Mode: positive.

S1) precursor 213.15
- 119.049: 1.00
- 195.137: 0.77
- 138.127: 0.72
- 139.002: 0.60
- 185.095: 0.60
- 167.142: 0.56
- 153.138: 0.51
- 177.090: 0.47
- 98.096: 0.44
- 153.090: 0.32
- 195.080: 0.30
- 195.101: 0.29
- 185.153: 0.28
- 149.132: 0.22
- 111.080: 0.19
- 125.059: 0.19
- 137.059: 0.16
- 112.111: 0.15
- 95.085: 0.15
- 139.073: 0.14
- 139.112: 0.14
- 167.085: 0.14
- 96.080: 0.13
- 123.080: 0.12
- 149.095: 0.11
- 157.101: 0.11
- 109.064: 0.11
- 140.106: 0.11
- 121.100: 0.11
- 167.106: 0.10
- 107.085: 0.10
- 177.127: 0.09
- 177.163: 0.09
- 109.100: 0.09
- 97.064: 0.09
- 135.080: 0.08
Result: Small ions: 157.101 C12H13+, 149.132 C11H17+, 139.112 C9H15O+, 138.127 C9H16N+. Observed at 3.6 min.

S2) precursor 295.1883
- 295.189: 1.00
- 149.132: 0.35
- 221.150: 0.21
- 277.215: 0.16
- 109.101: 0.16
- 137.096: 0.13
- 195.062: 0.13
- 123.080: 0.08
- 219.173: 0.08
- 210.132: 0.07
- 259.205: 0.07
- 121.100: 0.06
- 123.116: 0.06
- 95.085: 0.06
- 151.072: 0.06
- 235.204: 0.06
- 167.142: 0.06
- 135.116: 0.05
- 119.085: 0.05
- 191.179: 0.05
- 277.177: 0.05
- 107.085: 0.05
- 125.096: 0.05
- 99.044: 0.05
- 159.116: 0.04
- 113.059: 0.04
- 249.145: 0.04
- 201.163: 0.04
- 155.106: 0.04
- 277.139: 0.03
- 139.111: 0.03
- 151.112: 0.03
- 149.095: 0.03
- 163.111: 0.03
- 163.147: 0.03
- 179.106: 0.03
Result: Small ions: 163.147 C12H19+, 159.116 C12H15+, 149.132 C11H17+, 137.096 C9H13O+, 135.116 C10H15+, 125.096 C8H13O+, 123.116 C9H15+, 121.100 C9H13+, 119.085 C9H11+, 109.101 C8H13+, 107.085 C8H11+, 95.085 C7H11+. Observed at 3.7 min.

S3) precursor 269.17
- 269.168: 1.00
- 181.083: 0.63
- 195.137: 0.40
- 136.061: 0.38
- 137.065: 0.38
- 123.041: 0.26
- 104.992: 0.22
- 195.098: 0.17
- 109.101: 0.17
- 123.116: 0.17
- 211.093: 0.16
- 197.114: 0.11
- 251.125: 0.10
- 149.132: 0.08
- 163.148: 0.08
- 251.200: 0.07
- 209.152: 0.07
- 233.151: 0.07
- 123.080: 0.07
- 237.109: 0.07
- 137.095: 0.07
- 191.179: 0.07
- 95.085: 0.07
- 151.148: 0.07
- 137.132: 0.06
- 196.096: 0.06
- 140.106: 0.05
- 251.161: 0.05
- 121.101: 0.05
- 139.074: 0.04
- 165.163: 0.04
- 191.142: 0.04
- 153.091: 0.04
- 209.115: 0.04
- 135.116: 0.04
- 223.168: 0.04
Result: Not annotated. Observed at 3.8 min.

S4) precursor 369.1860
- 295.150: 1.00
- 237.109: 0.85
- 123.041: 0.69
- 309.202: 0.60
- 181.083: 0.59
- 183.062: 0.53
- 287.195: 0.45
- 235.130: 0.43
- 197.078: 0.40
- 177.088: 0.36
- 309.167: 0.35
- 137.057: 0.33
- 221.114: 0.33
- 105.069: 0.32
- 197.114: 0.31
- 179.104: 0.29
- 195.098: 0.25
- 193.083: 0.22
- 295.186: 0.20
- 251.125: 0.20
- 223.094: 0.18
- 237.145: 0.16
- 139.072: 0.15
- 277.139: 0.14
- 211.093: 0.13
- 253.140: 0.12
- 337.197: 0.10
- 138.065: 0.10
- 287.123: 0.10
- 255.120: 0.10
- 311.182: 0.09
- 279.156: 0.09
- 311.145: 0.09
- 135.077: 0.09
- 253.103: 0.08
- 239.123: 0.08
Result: Small ions: 105.069 C8H9+. Observed at 3.8 min.

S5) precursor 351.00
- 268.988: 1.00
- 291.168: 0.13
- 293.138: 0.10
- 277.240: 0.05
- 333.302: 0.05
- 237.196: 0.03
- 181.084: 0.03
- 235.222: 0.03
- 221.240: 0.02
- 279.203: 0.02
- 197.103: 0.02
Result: Probably not a sample metabolite as such: salt cluster ion, C8H12O8Na5+. A better scan would help confirm this. Observed at 3.9 min.

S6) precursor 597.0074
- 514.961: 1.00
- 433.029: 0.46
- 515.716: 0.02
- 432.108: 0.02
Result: Probably not a sample metabolite as such: salt cluster ion, C14H21O14Na8+. A better scan would help confirm this. Observed at 3.9 min.

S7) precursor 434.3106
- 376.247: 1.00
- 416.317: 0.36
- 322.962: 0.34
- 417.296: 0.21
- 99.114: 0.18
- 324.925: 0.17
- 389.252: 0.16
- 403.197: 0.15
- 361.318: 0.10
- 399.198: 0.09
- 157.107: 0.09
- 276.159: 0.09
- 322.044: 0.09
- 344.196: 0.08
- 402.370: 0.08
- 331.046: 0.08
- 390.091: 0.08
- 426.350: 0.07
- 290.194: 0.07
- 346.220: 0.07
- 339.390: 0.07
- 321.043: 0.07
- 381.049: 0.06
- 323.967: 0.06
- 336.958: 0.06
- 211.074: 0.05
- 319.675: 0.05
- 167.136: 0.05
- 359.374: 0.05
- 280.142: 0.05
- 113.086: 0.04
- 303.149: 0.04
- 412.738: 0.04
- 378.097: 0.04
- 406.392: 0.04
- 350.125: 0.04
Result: Small ions: 157.107 C6H13N4O+. Observed at 4.2 min.

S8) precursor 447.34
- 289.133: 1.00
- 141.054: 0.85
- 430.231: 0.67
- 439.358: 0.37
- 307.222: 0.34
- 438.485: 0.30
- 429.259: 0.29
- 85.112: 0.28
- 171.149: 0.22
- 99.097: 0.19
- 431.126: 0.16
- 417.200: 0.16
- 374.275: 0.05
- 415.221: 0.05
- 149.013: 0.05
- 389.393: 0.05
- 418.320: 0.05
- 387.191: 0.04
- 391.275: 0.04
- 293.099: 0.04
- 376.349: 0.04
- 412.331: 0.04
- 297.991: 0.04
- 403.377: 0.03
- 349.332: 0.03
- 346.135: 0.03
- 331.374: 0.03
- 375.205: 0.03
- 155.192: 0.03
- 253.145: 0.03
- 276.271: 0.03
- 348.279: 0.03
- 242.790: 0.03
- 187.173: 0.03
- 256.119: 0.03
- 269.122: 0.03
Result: Small ions: 171.149 C9H19N2O+, 141.054 C7H9O3+. Observed at 4.3 min.

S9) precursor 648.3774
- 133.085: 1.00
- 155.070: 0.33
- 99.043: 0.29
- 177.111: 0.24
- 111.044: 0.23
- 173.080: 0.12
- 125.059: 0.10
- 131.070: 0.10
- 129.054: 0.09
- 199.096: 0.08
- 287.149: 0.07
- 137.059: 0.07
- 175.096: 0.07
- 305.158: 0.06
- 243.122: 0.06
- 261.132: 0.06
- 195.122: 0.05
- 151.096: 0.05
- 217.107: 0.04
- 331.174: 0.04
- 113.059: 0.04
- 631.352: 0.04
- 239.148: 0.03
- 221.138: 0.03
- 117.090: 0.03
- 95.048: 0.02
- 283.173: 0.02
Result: No annotation. Observed at 4.3 min.

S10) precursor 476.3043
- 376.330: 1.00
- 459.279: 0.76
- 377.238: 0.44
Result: No confident match or formula. Observed at 4.4 min.

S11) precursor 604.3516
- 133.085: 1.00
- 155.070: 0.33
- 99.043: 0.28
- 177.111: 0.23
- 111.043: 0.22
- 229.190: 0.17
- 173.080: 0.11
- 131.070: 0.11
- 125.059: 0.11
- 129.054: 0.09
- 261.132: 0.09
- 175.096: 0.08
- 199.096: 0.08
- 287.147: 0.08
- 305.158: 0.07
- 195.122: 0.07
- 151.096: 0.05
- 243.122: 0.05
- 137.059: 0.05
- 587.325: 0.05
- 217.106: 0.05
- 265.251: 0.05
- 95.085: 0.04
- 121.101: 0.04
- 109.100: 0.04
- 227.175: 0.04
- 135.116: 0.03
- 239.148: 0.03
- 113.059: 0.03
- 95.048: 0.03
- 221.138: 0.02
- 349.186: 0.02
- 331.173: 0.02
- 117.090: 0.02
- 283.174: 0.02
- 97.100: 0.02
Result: Unknown. Observed at 4.4 min.

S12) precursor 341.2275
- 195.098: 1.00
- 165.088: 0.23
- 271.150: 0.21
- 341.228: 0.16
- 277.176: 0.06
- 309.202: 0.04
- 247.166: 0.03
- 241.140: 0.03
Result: Unknown. Observed at 4.5 min.

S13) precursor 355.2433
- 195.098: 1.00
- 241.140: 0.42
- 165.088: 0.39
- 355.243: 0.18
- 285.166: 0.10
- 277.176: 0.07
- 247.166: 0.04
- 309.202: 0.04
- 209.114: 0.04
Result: No confident match or formula. Observed at 4.8 min.

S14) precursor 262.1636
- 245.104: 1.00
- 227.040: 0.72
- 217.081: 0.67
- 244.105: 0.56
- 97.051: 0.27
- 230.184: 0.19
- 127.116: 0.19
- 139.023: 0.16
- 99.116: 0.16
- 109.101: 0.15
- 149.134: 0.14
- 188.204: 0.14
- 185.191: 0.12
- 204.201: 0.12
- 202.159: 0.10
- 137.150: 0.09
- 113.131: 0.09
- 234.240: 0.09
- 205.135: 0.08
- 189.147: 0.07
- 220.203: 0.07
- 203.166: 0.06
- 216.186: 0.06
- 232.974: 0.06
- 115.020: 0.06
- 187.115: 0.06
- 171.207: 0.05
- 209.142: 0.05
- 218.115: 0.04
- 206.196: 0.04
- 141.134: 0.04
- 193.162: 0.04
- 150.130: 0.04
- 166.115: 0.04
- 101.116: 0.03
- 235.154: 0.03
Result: Small ions: 109.101 C8H13+, 99.116 C7H15+. Observed at 5.0 min.

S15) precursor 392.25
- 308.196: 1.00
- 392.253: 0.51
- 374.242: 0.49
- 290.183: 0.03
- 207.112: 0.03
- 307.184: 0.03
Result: No confident match or formula. Observed at 5.1 min.

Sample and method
Sample origin: Homo sapiens
MS platform: LTQ Orbitrap Velos
Material: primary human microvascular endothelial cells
Treatment: icMERS-CoV infection
Time: 0 h
Method: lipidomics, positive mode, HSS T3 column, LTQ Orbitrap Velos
Extract: MPLEx chloroform phase (lipids)
Title: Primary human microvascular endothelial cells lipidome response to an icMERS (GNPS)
